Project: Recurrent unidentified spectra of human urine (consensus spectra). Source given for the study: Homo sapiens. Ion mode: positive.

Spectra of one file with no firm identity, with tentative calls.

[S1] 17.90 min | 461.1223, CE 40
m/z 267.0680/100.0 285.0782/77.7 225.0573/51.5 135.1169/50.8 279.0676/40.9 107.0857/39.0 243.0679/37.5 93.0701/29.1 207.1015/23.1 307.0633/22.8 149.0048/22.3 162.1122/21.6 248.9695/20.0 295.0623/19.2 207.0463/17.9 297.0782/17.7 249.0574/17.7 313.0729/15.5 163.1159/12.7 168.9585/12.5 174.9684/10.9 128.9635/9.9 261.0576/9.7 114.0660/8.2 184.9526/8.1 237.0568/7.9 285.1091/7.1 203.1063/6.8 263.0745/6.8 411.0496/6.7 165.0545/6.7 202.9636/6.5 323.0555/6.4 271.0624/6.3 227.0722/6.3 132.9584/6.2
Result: Best ion formula, uncertain: C21H26KO9+. This ion alone may not settle the call. Some main peaks are unassigned, so the spectrum may be mixed.

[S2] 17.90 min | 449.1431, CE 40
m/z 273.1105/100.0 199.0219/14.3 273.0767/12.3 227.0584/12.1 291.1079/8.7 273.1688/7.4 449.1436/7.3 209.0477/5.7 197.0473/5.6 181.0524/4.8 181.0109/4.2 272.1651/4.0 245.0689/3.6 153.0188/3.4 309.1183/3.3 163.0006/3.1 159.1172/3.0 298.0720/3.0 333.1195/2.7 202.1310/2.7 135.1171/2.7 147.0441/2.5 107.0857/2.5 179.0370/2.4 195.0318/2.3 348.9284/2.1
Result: Best ion formula, uncertain: C20H26NaO10+. This ion alone may not settle the call.
Peak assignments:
  181.0109 = C6H6NaO5+
  199.0219 = C6H8NaO6+
  273.0767 = C15H13O5+ loss of C5H13NaO5
  273.1105 = C14H18NaO4+ loss of C6H8O6
  291.1079 = C12H19O8+ loss of C8H7NaO2
  449.1436 = C20H26NaO10+ precursor

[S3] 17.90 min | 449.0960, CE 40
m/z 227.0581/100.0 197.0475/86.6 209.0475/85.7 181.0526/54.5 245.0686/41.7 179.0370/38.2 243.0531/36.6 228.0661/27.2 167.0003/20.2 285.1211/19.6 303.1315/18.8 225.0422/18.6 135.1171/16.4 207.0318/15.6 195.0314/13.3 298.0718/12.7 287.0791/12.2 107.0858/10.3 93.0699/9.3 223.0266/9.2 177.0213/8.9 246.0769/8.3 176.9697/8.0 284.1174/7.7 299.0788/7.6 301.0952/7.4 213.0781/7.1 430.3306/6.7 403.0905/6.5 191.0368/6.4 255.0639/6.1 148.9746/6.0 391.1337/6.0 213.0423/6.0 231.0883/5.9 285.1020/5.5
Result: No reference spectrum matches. Candidate ion formulas, none certain: C16H22N2O11P+ 0.19. Low-mass fragments fit 135.1171 C10H15+, 107.0858 C8H11+, 93.0699 C7H9+.

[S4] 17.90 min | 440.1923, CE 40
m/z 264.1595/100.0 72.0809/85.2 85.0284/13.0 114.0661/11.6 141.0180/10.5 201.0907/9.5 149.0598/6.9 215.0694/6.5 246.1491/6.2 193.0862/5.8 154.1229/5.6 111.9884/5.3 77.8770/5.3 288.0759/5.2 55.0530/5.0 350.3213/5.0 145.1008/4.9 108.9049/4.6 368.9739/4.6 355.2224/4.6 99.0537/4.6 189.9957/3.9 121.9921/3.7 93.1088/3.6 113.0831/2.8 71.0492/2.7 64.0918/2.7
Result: C21H30NO9+; most likely C21H29NO9 as [M+H]+. No structure assigned. Class: Organooxygen compounds.
Peak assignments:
  72.0809 = C4H10N+
  85.0284 = C4H5O2+
  141.0180 = C6H5O4+
  145.1008 = C11H13+
  149.0598 = C9H9O2+
  154.1229 = C9H16NO+
  193.0862 = C11H13O3+
  201.0907 = C13H13O2+
  246.1491 = C15H20NO2+ loss of C6H10O7
  264.1595 = C15H22NO3+ loss of C6H8O6

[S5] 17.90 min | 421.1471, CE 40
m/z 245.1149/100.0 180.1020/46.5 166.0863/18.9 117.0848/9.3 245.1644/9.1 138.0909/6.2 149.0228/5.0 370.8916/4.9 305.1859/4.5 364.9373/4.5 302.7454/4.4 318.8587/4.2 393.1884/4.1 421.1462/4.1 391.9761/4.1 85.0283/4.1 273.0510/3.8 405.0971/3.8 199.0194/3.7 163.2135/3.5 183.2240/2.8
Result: The ion is C19H26NaO9+. This scan alone may not settle the call.
Peak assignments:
  85.0283 = C4H5O2+
  149.0228 = C8H5O3+
  245.1149 = C13H18NaO3+ loss of C6H8O6
  421.1462 = C19H26NaO9+ precursor

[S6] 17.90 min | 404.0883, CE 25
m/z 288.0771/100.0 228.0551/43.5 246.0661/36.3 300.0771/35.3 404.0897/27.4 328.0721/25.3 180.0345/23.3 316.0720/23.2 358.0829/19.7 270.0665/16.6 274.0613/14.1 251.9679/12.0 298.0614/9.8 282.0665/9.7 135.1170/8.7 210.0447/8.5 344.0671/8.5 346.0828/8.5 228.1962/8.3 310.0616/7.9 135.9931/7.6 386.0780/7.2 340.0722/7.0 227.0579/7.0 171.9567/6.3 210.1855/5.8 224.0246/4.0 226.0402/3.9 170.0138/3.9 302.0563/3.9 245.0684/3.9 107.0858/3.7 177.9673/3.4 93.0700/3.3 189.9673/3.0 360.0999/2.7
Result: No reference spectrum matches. No confident formula. Losses from the precursor: CH2O2 to 358.0829, C6H8O6 to 228.0551. Low-mass fragments fit 135.1170 C10H15+.

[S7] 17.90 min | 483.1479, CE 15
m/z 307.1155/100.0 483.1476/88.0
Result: The ion is C20H28NaO12+. This scan alone may not settle the call.
Peak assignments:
  307.1155 = C14H20NaO6+ loss of C6H8O6
  483.1476 = C20H28NaO12+ precursor

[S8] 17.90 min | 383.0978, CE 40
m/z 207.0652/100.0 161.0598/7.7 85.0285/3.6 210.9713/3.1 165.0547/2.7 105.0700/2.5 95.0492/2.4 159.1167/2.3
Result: C17H19O10+; most likely C17H18O10 as [M+H]+. No structure assigned. This scan alone may not settle the call.
Peak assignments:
  161.0598 = C10H9O2+
  207.0652 = C11H11O4+ loss of C6H8O6

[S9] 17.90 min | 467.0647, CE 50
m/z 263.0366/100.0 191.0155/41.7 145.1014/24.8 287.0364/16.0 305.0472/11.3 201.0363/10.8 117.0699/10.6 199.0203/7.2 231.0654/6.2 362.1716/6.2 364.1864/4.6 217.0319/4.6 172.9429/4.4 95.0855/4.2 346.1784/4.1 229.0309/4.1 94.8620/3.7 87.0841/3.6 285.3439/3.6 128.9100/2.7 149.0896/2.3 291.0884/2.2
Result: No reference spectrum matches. No confident formula. Low-mass fragments fit 145.1014 C11H13+, 117.0699 C9H9+.

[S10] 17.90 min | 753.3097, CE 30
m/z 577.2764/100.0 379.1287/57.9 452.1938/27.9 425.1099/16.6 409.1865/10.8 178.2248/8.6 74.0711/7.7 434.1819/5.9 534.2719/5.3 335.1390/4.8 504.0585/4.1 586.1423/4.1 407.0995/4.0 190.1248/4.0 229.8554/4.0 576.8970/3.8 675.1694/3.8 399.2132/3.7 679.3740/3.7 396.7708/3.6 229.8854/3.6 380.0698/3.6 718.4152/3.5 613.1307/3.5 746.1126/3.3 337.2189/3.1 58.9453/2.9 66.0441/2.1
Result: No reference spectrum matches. Candidate ion formulas, none certain: C36H45N6O12+ 0.08. Losses from the precursor: C6H8O6 to 577.2764. Low-mass fragments fit 74.0711 C2H8N3+.

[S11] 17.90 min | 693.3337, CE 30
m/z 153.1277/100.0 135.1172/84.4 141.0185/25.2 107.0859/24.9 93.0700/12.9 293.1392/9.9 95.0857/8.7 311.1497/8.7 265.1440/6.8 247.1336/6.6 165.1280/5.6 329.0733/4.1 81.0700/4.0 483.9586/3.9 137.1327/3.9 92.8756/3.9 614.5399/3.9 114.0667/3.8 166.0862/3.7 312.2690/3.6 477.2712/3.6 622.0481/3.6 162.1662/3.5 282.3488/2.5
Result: Best ion formula, uncertain: C32H53O16+.
Peak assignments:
  93.0700 = C7H9+
  95.0857 = C7H11+
  107.0859 = C8H11+
  135.1172 = C10H15+
  141.0185 = C6H5O4+
  153.1277 = C10H17O+
  165.1280 = C11H17O+
  247.1336 = C15H19O3+
  265.1440 = C15H21O4+
  293.1392 = C16H21O5+
  311.1497 = C16H23O6+

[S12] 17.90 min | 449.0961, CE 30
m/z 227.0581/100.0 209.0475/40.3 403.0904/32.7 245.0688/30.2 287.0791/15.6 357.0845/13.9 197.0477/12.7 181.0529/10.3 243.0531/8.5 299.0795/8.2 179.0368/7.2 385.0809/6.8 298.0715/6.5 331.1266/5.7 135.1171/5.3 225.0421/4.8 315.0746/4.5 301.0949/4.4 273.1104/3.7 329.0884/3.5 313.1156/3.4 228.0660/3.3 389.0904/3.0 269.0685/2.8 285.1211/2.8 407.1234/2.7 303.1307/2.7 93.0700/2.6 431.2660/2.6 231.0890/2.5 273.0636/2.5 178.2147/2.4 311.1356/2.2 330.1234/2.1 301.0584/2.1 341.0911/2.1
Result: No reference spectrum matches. Candidate ion formulas, none certain: C21H18N2NaO8+ 0.61. Top candidate: [M+Na]+ of C21H18N2O8. Under C21H18N2NaO8+: fragments: 403.0904 C20H16N2NaO6+, 385.0809 C20H14N2NaO5+, 357.0845 C19H14N2NaO4+, 315.0746 C17H12N2NaO3+, 301.0949 C17H14N2NaO2+, 299.0795 C17H12N2NaO2+, 298.0715 C16H12NO5+, 287.0791 C16H12N2NaO2+, 245.0688 C14H10N2NaO+, 243.0531 C14H8N2NaO+, 227.0581 C14H8N2Na+. Losses from the precursor: CH2O2 to 403.0904.

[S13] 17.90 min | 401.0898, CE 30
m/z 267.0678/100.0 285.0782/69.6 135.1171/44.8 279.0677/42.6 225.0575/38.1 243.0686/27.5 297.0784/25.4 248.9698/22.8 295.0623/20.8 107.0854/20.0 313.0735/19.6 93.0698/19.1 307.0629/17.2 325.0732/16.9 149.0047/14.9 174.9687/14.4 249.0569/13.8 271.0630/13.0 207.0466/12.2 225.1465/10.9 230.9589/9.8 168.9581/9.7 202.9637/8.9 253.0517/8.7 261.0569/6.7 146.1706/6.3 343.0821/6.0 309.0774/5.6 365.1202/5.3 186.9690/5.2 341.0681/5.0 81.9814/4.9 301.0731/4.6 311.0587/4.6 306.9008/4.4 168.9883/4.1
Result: Reads as iron adduct ion (FeC16H25O8+).

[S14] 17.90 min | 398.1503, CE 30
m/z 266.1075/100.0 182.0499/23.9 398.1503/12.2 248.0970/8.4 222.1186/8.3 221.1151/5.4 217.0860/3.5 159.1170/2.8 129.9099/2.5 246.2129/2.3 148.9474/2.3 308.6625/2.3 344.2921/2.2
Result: Best ion formula, uncertain: C17H26NaO9+. What was isolated is the M+1 isotope of that ion.

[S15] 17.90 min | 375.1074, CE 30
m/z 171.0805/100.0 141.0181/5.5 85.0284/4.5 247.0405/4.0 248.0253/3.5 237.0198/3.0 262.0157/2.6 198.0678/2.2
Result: Best ion formula, uncertain: C19H19O8+.
Peak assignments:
  85.0284 = C4H5O2+
  141.0181 = C6H5O4+
  171.0805 = C12H11O+

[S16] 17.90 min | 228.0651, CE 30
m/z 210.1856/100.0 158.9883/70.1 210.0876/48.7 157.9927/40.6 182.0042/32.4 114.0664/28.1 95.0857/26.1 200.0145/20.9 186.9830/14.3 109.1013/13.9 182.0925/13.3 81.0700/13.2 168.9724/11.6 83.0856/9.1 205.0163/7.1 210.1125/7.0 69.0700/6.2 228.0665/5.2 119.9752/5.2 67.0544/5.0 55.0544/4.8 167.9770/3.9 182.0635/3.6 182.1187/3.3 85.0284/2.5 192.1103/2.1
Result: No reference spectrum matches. No confident formula. Low-mass fragments fit 114.0664 C4H8N3O+, 81.0700 C6H9+, 69.0700 C5H9+, 67.0544 C5H7+.
